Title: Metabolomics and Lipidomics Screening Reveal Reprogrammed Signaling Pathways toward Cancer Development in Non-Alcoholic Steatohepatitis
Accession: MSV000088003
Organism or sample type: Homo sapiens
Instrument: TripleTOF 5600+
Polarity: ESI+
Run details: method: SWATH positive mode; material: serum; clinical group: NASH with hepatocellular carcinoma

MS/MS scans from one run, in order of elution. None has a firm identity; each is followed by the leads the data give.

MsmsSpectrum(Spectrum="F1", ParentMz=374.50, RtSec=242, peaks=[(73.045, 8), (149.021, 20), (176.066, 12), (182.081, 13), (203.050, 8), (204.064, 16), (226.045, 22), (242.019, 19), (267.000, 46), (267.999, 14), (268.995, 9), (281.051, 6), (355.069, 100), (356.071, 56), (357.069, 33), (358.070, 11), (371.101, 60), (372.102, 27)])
Likely siloxane background ion. This scan alone may not settle the call.

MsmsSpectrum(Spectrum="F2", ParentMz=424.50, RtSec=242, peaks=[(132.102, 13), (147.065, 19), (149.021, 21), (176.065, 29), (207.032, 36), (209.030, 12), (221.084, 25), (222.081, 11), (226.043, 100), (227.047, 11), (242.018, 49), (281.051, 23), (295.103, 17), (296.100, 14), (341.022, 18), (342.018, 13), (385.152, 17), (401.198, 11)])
Likely siloxane background ion. This scan alone may not settle the call.

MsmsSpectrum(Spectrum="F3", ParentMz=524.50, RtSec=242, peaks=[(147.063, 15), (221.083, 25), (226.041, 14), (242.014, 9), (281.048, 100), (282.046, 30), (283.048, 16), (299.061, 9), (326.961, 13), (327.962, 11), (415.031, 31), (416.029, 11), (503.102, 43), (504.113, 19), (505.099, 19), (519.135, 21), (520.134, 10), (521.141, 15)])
Likely siloxane background ion.

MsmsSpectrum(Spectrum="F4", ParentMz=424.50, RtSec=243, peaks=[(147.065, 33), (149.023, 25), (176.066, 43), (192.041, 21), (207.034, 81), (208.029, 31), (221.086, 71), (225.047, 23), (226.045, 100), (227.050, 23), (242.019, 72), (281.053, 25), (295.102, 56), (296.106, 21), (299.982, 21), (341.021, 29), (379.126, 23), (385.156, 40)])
Likely siloxane background ion. This scan alone may not settle the call.

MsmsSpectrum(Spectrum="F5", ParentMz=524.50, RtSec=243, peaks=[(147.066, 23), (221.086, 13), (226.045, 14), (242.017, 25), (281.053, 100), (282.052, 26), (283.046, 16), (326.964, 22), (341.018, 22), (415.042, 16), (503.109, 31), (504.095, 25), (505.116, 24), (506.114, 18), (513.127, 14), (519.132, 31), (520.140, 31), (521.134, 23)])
Likely siloxane background ion. This scan alone may not settle the call.

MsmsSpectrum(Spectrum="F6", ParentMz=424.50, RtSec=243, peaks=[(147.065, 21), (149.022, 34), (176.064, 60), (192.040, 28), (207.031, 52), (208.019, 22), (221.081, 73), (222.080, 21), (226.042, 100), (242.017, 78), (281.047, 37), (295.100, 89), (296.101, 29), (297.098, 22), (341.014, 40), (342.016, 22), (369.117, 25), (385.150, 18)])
Likely siloxane background ion. This scan alone may not settle the call.

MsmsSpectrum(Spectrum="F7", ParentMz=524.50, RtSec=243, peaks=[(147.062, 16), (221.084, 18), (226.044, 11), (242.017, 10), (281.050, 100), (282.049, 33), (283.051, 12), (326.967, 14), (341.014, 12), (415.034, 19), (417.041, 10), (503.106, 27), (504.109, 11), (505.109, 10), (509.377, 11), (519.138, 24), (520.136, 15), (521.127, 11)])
Likely siloxane background ion.

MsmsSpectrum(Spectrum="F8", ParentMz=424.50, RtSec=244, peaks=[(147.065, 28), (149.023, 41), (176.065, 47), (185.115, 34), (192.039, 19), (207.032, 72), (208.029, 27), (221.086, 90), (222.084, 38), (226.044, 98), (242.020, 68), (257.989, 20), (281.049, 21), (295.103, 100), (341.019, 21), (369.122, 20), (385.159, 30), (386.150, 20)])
Likely siloxane background ion. This scan alone may not settle the call.
